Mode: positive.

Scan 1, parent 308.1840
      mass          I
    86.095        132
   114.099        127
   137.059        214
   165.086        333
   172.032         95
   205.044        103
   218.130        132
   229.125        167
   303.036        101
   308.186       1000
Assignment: Best ion formula, uncertain: C17H26NO4+. A better scan would help confirm this. Elutes at 2.4 min.

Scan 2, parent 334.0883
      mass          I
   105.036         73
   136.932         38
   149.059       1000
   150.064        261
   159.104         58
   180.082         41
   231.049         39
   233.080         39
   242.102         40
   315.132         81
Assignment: Candidate ion formulas, none certain: C11H16N3O9+, score 0.18. Elutes at 1.2 min.

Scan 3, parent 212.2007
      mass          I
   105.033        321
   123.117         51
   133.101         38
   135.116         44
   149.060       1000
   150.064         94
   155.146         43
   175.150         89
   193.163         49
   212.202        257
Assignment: Best ion formula, uncertain: C13H26NO+. The call may need more than this one scan. Much of the strong signal is not assigned to this ion. Elutes at 3.9 min.

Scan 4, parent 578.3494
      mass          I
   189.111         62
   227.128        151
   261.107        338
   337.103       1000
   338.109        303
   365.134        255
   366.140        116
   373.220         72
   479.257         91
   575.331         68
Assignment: Best ion formula, uncertain: C28H52NO11+. Elutes at 4.8 min.

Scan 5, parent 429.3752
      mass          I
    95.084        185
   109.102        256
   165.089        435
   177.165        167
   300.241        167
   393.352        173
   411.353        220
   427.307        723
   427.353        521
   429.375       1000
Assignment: Ion formula C29H49O2+; adduct and structure open. A better scan would help confirm this. Elutes at 7.4 min.

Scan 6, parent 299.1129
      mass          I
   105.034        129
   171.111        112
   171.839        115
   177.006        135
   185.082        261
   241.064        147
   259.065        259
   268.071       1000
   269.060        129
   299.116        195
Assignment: Mass differences fit CH5N to 268.071. Elutes at 2.1 min.

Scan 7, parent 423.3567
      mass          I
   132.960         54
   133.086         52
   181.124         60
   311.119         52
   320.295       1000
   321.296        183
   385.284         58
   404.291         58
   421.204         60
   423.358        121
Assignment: Best ion formula, uncertain: C25H47N2O3+. (p = 0.65). Elutes at 5.5 min.
Assigned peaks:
- 423.358: precursor
- 320.295: C21H38NO+
Structure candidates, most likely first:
- CCCCCC=CCC=CCCCCCCCC(=O)NCCC[N+](C)(C)CC(=O)[O-] as [M+H]+ (0.19)
- CCCCCCC(O)CC=CCCCCCCCC(=O)NCCC[N+](C)(C)CC(=O)[O-] as [M+H-H2O]+ (0.16)
- not listed (0.65)

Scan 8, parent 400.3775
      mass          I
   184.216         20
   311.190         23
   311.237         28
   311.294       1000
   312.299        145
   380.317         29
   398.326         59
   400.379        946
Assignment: Best ion formula, uncertain: C24H50NO3+. A better scan would help confirm this. (p = 0.77). Elutes at 7.0 min.
Assigned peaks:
- 400.379: precursor
- 311.294: C20H39O2+ loss of C4H11NO

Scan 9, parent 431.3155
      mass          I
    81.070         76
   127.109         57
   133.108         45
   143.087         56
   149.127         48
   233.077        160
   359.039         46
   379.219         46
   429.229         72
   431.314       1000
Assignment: Best ion formula, uncertain: C27H43O4+. Elutes at 3.2 min.

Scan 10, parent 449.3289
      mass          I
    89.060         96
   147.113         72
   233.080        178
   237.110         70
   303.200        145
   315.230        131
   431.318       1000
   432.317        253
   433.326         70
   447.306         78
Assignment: Mass differences fit H2O to 431.318. Low-mass fragments fit 147.113 C6H15N2O2+, 89.060 C4H9O2+. Elutes at 3.2 min.

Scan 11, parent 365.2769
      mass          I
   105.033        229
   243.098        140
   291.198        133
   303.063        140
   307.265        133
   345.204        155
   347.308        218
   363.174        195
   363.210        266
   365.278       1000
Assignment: Best ion formula, uncertain: C19H38N2NaO3+. A better scan would help confirm this. Elutes at 4.5 min.

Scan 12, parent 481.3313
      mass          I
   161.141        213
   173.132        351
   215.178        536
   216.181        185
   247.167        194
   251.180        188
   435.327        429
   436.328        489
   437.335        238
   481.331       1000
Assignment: Ion formula C31H45O4+; adduct and structure open. This ion alone may not settle the call. Elutes at 5.1 min.

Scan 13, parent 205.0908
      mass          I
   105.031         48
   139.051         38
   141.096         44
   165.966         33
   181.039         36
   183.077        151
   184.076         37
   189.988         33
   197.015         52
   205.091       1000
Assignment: Unassigned. Elutes at 2.3 min.

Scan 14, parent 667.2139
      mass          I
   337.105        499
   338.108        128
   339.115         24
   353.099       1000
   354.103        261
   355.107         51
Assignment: Candidate ion formulas, none certain: C36H36NaO11+, score 0.21. Elutes at 4.5 min.

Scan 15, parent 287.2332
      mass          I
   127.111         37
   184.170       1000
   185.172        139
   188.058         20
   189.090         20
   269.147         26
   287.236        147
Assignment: Candidate ion formulas, none certain: C15H31N2O3+, score 0.19. Elutes at 3.1 min.

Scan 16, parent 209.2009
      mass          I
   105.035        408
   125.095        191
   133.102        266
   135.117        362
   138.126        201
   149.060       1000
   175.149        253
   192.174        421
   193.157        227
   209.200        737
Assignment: Best ion formula, uncertain: C13H25N2+. Much of the strong signal is not assigned to this ion. Elutes at 3.8 min.

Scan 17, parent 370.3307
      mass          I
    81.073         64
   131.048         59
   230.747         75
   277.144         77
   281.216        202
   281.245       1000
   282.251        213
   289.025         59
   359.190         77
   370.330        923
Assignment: Ion formula C22H44NO3+; adduct and structure open. A better scan would help confirm this. Much of the strong signal is not assigned to this ion. Elutes at 5.8 min.

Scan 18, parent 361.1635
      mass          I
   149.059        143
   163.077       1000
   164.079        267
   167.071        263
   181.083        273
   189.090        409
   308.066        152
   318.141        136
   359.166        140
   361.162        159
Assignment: Best ion formula, uncertain: C20H25O6+. Elutes at 2.8 min.

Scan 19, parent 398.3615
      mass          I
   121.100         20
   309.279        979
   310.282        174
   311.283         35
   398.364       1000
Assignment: Best ion formula, uncertain: C24H48NO3+. A better scan would help confirm this. (p = 0.85). Elutes at 6.4 min.
Assigned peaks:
- 398.364: precursor
- 309.279: C20H37O2+ loss of C4H11NO

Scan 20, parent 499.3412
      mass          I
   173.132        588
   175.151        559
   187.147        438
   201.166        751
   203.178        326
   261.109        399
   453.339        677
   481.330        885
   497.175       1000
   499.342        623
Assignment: Ion formula C31H47O5+; adduct and structure open. Elutes at 5.1 min.

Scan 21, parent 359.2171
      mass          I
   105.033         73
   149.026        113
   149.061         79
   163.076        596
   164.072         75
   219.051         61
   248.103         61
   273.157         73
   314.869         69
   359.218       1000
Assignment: Best ion formula, uncertain: C20H32NaO4+. A better scan would help confirm this. Elutes at 4.5 min.

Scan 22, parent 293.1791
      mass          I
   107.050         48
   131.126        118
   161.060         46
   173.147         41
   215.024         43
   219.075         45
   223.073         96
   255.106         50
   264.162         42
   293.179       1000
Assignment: Mass differences fit C6H10O5 to 131.126. Elutes at 2.3 min.

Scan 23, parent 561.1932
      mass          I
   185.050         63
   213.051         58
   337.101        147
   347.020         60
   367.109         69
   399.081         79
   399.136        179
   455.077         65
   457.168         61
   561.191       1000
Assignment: Best ion formula, uncertain: C26H34NaO12+. A better scan would help confirm this. Elutes at 2.3 min.

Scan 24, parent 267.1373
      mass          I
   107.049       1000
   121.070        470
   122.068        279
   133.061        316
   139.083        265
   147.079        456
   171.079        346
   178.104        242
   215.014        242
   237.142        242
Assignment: Best ion formula, uncertain: C18H19O2+. Elutes at 3.3 min.

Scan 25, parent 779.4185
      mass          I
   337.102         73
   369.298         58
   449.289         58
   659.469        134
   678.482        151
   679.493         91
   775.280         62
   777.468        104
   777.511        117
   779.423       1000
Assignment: No confident match or formula. Elutes at 7.1 min.

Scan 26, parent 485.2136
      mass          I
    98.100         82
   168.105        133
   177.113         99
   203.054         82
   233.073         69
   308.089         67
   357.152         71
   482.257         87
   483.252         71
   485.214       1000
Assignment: Best ion formula, uncertain: C25H34NaO8+. A better scan would help confirm this. Elutes at 3.6 min.

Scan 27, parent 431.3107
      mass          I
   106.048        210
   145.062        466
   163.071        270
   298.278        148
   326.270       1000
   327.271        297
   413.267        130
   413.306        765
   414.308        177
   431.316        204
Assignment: Best ion formula, uncertain: C22H43N2O6+. A better scan would help confirm this. Elutes at 5.8 min.

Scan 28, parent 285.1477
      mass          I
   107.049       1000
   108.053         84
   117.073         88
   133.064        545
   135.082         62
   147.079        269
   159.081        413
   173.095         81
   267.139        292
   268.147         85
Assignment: Best ion formula, uncertain: C18H21O3+. This ion alone may not settle the call. (p = 0.90). Elutes at 3.3 min.
Assigned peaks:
- 173.095: C12H13O+
- 147.079: C10H11O+
- 133.064: C9H9O+
- 107.049: C7H7O+

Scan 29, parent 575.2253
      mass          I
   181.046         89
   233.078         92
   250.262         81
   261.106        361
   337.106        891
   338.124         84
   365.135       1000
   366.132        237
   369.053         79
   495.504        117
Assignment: Best ion formula, uncertain: C31H36NaO9+. (p = 0.57). Elutes at 1.4 min.
Assigned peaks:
- 366.132: C18H22O8+•
- 365.135: C20H22NaO5+
- 233.078: C11H14NaO4+
- 181.046: C7H10NaO4+

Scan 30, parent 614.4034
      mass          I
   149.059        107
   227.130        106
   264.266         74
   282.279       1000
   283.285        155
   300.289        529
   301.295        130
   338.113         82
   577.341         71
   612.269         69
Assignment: Candidate ion formulas, none certain: C36H56NO7+, score 0.31. Elutes at 5.4 min.

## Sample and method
Organism or sample type: Homo sapiens
Instrument: maXis
Material: feces
Data set: Danone fermentation study
